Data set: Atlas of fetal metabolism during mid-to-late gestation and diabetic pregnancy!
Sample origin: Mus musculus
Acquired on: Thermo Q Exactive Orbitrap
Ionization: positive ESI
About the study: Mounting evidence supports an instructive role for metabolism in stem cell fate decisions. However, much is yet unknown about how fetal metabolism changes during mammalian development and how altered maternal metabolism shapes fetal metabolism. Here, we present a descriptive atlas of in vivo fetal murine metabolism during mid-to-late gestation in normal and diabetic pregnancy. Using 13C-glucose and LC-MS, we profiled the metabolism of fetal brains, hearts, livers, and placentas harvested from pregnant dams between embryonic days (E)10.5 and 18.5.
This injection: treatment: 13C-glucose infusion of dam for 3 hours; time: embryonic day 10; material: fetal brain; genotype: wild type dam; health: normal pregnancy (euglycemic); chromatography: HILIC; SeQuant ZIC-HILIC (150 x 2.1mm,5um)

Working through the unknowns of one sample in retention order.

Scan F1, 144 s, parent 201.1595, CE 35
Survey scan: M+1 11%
184.1333:100[C10H18NO2+ loss of NH3] 121.1014:28[C9H13+ loss of CH8N2O2] 139.1118:21[C9H15O+ loss of CH6N2O] 156.1383:17[C9H18NO+ loss of CH3NO] 138.1278:14[C9H16N+ loss of CH5NO2] 149.0962:9 166.1223:8[C10H16NO+ loss of H2O + NH3] 97.1016:5[C7H13+] 167.1065:4 93.0704:3
Interpretation: [M+H]+ of C10H20N2O2; best candidate, uncertain: decanediamide, NC(=O)CCCCCCCCC(N)=O. Likely class: Fatty Acyls. (p = 0.63).
Structure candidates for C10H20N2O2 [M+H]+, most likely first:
decanediamide, NC(=O)CCCCCCCCC(N)=O (0.63)
2-methylnonanediamide, CC(CCCCCCC(N)=O)C(N)=O (0.03)
none of these (0.34)

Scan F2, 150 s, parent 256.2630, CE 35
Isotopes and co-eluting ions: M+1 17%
256.2633:100[C16H34NO+ precursor] 174.1488:10 88.0762:9[C4H10NO+] 102.0917:5[C5H12NO+] 193.1332:4 116.1072:3[C6H14NO+] 156.1381:3[C9H18NO+] 239.1393:2 74.0606:2[C3H8NO+] 57.0706:2[C4H9+]
Interpretation: [M+H]+ of C16H33NO; probably Palmitamide, CCCCCCCCCCCCCCCC(N)=O or a near isomer. Likely class: Fatty Acyls. (p = 0.88).
Structure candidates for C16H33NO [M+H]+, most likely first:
Palmitamide, CCCCCCCCCCCCCCCC(N)=O (0.88)
none of these (0.12)

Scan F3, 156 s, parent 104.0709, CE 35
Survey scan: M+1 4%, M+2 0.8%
86.0606:100[C4H8NO+ loss of H2O] 104.0710:80[C4H10NO2+ precursor] 57.0343:21[C3H5O+ loss of CH5NO] 75.0445:5[C3H7O2+ loss of CH3N] 87.0446:4[C4H7O2+ loss of NH3] 61.0114:2
Interpretation: [M+H]+ of C4H9NO2; a weak lead is 3-aminoisobutanoic acid, CC(CN)C(=O)O or something close to it. (p = 0.69).
Structure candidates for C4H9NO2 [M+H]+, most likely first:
3-aminoisobutanoic acid, CC(CN)C(=O)O (0.39)
none of these (0.61)

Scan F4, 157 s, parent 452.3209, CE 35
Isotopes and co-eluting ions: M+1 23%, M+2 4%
155.0702:100[C8H11O3+] 89.0602:77[C4H9O2+] 163.1328:56[C8H19O3+ (*OCCOCCOCCCC)] 145.1224:39[C8H17O2+ (*CCOCCOCCCC)] 107.0706:24[C4H11O3+] 157.0860:22[C8H13O3+] 173.0807:20[C8H13O4+] 101.0966:18[C6H13O+ (*CCOCCCC)] 217.1069:17[C10H17O5+] 111.0443:16[C6H7O2+]
Interpretation: [M+NH4]+ of C22H42O8, probably Bis[2-(2-butoxyethoxy)ethyl] hexandioate, CCCCOCCOCCOC(=O)CCCCC(=O)OCCOCCOCCCC. (p = 0.71).
Structure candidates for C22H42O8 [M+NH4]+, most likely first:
Bis[2-(2-butoxyethoxy)ethyl] hexandioate, CCCCOCCOCCOC(=O)CCCCC(=O)OCCOCCOCCCC (0.71)
bis[2-(2-butoxyethoxy)ethyl] 2-propylpropanedioate, CCCCOCCOCCOC(=O)C(CCC)C(=O)OCCOCCOCCCC (0.03)
none of these (0.26)

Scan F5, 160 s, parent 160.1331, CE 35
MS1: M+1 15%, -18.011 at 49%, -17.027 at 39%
144.1384:100 98.0969:74[C6H12N+ loss of C2H6O2] 88.0763:60[C4H10NO+ loss of C4H8O] 144.1018:60[C7H14NO2+ loss of CH4] 116.1072:40[C6H14NO+ loss of C2H4O] 106.0867:28[C4H12NO2+ loss of C4H6] 118.1229:22[C6H16NO+ loss of C2H2O] 104.1098:15 66.8848:14
Interpretation: Ion formula C8H18NO2+; adduct and structure open. (p = 0.99)

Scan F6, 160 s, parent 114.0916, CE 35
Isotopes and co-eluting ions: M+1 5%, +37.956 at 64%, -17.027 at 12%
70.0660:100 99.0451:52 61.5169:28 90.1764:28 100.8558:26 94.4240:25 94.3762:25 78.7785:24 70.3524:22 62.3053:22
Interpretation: Ion formula probably C6H12NO+. Much of the strong signal is not assigned to this ion.

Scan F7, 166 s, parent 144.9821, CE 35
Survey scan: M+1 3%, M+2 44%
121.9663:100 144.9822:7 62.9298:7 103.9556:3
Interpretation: Likely inorganic or metal-containing ion. This scan alone may not settle the call. (p = 0.78)

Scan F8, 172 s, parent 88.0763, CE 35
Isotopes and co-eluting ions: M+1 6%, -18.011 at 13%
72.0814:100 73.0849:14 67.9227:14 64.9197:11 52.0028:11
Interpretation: Ion formula probably C4H10NO+.

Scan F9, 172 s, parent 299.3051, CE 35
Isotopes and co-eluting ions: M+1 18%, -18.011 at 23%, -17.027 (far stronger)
97.1016:100[C7H13+] 136.0618:95 83.0861:84[C6H11+] 268.2629:64[C17H34NO+ loss of CH5N] 137.0656:55 282.2786:52[C18H36NO+ loss of NH3] 69.0706:52[C5H9+] 111.1173:50[C8H15+] 135.1170:47[C10H15+] 95.0860:46[C7H11+]
Interpretation: Ion formula probably C18H39N2O+. (p = 0.63).
Structure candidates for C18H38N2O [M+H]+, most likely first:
12-aminooctadecanamide, CCCCCCC(N)CCCCCCCCCCC(N)=O (0.15)
none of these (0.85)

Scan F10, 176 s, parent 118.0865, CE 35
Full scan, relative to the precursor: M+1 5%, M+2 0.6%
74.0607:100[C3H8NO+ loss of C2H4O] 102.0554:30[C4H8NO2+ loss of CH4] 60.0453:29[C2H6NO+ loss of C3H6O] 60.5217:15 59.7519:13 56.8332:13 55.4150:13
Interpretation: Ion formula C5H12NO2+; adduct and structure open. (p = 0.98)

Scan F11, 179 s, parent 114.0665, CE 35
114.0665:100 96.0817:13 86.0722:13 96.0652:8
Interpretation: Ion formula probably C4H8N3O+. This scan alone may not settle the call. The spectrum may be mixed.

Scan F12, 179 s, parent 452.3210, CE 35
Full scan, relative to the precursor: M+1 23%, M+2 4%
155.0702:100[C8H11O3+] 89.0602:77[C4H9O2+] 163.1328:58[C8H19O3+ (*OCCOCCOCCCC)] 145.1223:43[C8H17O2+ (*CCOCCOCCCC)] 107.0707:23[C4H11O3+] 173.0808:21[C8H13O4+] 157.0859:20[C8H13O3+] 101.0965:17[C6H13O+ (*CCOCCCC)] 217.1073:17[C10H17O5+] 111.0443:12[C6H7O2+]
Interpretation: [M+NH4]+ of C22H42O8, probably Bis[2-(2-butoxyethoxy)ethyl] hexandioate, CCCCOCCOCCOC(=O)CCCCC(=O)OCCOCCOCCCC. (p = 0.71).
Structure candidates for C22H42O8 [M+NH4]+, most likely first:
Bis[2-(2-butoxyethoxy)ethyl] hexandioate, CCCCOCCOCCOC(=O)CCCCC(=O)OCCOCCOCCCC (0.71)
bis[2-(2-butoxyethoxy)ethyl] 2-propylpropanedioate, CCCCOCCOCCOC(=O)C(CCC)C(=O)OCCOCCOCCCC (0.03)
none of these (0.26)

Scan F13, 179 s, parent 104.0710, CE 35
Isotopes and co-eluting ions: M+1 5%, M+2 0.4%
86.0606:100[C4H8NO+ loss of H2O] 104.0710:84[C4H10NO2+ precursor] 57.0343:17[C3H5O+ loss of CH5NO] 58.0659:4[C3H8N+ loss of CH2O2] 75.0446:4 87.0451:2
Interpretation: [M+H]+ of C4H9NO2; a weak lead is 3-aminoisobutanoic acid, CC(CN)C(=O)O or something close to it. (p = 0.70).
Structure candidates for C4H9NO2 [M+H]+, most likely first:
3-aminoisobutanoic acid, CC(CN)C(=O)O (0.40)
none of these (0.60)

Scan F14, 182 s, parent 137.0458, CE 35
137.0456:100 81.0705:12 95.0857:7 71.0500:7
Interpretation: Ion formula probably C5H5N4O+.

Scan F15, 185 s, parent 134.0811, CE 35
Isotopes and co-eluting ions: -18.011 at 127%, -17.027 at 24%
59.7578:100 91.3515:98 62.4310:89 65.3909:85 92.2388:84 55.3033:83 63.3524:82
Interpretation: Ion formula C5H12NO3+; adduct and structure open. This scan alone may not settle the call. Much of the strong signal is not assigned to this ion.

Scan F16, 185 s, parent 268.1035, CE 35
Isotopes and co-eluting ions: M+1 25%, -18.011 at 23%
136.0618:100[C5H6N5+] 268.1051:3[C10H14N5O4+ precursor]
Interpretation: Ion formula C10H14N5O4+; adduct and structure open. This scan alone may not settle the call. (p = 0.98).
Structure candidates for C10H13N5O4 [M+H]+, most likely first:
Adenosine, Nc1ncnc2c1ncn2C1OC(CO)C(O)C1O (0.25)
2-(hydroxymethyl)-5-(2-imino-1H-purin-9-yl)oxolane-3,4-diol, N=c1nc2c(c[nH]1)ncn2C1OC(CO)C(O)C1O (0.05)
Nc1nncc2c1ncn2C1OC(CO)C(O)C1O (0.03)
none of these (0.67)

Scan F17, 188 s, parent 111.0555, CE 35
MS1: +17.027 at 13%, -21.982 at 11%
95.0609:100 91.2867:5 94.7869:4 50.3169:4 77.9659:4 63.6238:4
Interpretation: Ion formula C5H7N2O+; adduct and structure open. This scan alone may not settle the call.

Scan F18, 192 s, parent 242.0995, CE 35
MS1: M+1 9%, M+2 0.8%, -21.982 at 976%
242.0995:100[C9H17NNaO5+ precursor] 224.0891:18[C9H15NNaO4+ loss of H2O] 153.0520:12[C6H10NaO3+ loss of C3H7NO2] 112.0372:11[C3H7NNaO2+] 172.1157:2 171.0623:1[C6H12NaO4+ loss of C3H5NO]
Interpretation: [M+Na]+ of C9H17NO5, probably pantothenic acid, CC(C)(CO)C(O)C(=O)NCCC(=O)O. (p = 0.85).
Structure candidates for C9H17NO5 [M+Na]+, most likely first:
pantothenic acid, CC(C)(CO)C(O)C(=O)NCCC(=O)O (0.85)
none of these (0.15)

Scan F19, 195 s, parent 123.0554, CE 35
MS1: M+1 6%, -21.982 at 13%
123.0554:100[C6H7N2O+ precursor] 80.0501:7[C5H6N+ loss of HNCO] 100.0247:5 96.0447:3[C5H6NO+ loss of HCN] 118.0351:3 106.0287:1[C6H4NO+ loss of NH3] 55.0547:1[C4H7+ loss of C2N2O] 69.0526:1 94.9640:1 50.9344:1
Interpretation: [M+H]+ of C6H6N2O, probably Nicotinamide, NC(=O)c1cccnc1. Likely class: Pyridines and derivatives. (p = 0.89).
Structure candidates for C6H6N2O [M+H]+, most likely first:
Nicotinamide, NC(=O)c1cccnc1 (0.89)
Isonicotinamide, NC(=O)c1ccncc1 (0.04)
none of these (0.07)

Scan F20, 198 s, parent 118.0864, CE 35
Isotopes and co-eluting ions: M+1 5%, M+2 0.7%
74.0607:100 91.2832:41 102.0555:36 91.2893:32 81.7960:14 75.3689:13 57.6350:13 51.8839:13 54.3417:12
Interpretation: Ion formula C5H12NO2+; adduct and structure open. Much of the strong signal is not assigned to this ion.

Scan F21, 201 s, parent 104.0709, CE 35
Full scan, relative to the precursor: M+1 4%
86.0606:100[C4H8NO+ loss of H2O] 104.0710:84[C4H10NO2+ precursor] 57.0342:15[C3H5O+ loss of CH5NO] 58.0658:7[C3H8N+ loss of CH2O2] 75.0446:6[C3H7O2+ loss of CH3N] 87.0446:3 54.9967:2
Interpretation: [M+H]+ of C4H9NO2; a weak lead is 3-aminoisobutanoic acid, CC(CN)C(=O)O or something close to it. (p = 0.70).
Structure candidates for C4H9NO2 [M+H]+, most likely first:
3-aminoisobutanoic acid, CC(CN)C(=O)O (0.40)
none of these (0.60)

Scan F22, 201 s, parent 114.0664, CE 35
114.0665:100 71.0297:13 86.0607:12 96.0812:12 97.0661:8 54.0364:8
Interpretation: Ion formula C4H8N3O+; adduct and structure open. This scan alone may not settle the call. The spectrum may be mixed.

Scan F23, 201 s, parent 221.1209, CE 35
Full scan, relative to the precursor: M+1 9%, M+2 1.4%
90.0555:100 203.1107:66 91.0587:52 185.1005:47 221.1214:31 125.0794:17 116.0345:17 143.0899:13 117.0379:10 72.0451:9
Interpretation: Ion formula C9H18NO5+; adduct and structure open. What was isolated is the M+1 isotope of that ion.

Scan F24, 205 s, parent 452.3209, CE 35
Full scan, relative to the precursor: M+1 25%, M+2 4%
155.0702:100[C8H11O3+] 89.0602:80[C4H9O2+] 163.1328:61[C8H19O3+ (*OCCOCCOCCCC)] 145.1223:30[C8H17O2+ (*CCOCCOCCCC)] 107.0706:22[C4H11O3+] 157.0862:21[C8H13O3+] 173.0807:17[C8H13O4+] 217.1067:13[C10H17O5+] 101.0964:13[C6H13O+ (*CCOCCCC)] 111.0450:9[C6H7O2+]
Interpretation: [M+NH4]+ of C22H42O8, probably Bis[2-(2-butoxyethoxy)ethyl] hexandioate, CCCCOCCOCCOC(=O)CCCCC(=O)OCCOCCOCCCC. (p = 0.71).
Structure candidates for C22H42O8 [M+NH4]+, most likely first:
Bis[2-(2-butoxyethoxy)ethyl] hexandioate, CCCCOCCOCCOC(=O)CCCCC(=O)OCCOCCOCCCC (0.71)
bis[2-(2-butoxyethoxy)ethyl] 2-propylpropanedioate, CCCCOCCOCCOC(=O)C(CCC)C(=O)OCCOCCOCCCC (0.03)
none of these (0.26)

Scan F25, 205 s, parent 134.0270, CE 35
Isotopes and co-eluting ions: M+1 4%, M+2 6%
88.0221:100[C3H6NS+ loss of CH2O2] 134.0271:34[C4H8NO2S+ precursor] 105.0008:3 86.9904:3 90.0554:3
Interpretation: [M+H]+ of C4H7NO2S, probably Thiazolidine-4-carboxylic acid, O=C(O)C1CSCN1. Likely class: Carboxylic acids and derivatives. (p = 0.84).
Structure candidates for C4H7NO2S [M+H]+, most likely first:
Thiazolidine-4-carboxylic acid, O=C(O)C1CSCN1 (0.84)
none of these (0.16)

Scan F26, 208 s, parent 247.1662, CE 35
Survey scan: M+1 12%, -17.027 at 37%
124.0871:100[C6H10N3+] 148.0868:6[C8H10N3+ loss of C4H9N3] 165.1135:5[C8H13N4+ loss of C4H6N2] 189.1151:3
Interpretation: Ion formula probably C12H19N6+. (p = 0.74)

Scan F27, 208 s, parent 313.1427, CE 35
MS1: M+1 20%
91.0547:100[C7H7+] 149.0233:47[C8H5O3+] 193.1339:8 221.1291:3 239.1398:2
Interpretation: [M+H]+ of C19H20O4; probably Benzyl butyl phthalate, CCCCOC(=O)c1ccccc1C(=O)OCc1ccccc1 or a near isomer. Likely class: Benzene and substituted derivatives. (p = 0.86).
Structure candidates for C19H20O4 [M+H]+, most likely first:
Benzyl butyl phthalate, CCCCOC(=O)c1ccccc1C(=O)OCc1ccccc1 (0.86)
none of these (0.14)

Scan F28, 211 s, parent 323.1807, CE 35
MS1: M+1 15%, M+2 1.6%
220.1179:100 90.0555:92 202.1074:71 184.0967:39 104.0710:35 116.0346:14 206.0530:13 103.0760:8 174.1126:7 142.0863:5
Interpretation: Candidate ion formulas, none certain: C13H27N2O7+, score 0.71. The first would be C13H26N2O7 as [M+H]+. Under C13H27N2O7+: peaks explained: 220.1179 C9H18NO5+, 202.1074 C9H16NO4+, 174.1126 C8H16NO3+, 142.0863 C7H12NO2+, 116.0346 C4H6NO3+, 104.0710 C4H10NO2+, 103.0760 C5H11O2+, 90.0555 C3H8NO2+. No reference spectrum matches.

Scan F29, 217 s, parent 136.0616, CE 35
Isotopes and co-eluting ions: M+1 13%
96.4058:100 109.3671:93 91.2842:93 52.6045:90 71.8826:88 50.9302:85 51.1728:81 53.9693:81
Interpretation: Ion formula probably C5H6N5+. Much of the strong signal is not assigned to this ion.

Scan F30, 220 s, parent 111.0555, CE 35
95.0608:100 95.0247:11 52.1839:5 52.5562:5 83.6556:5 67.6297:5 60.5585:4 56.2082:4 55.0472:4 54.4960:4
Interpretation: Ion formula probably C5H7N2O+.
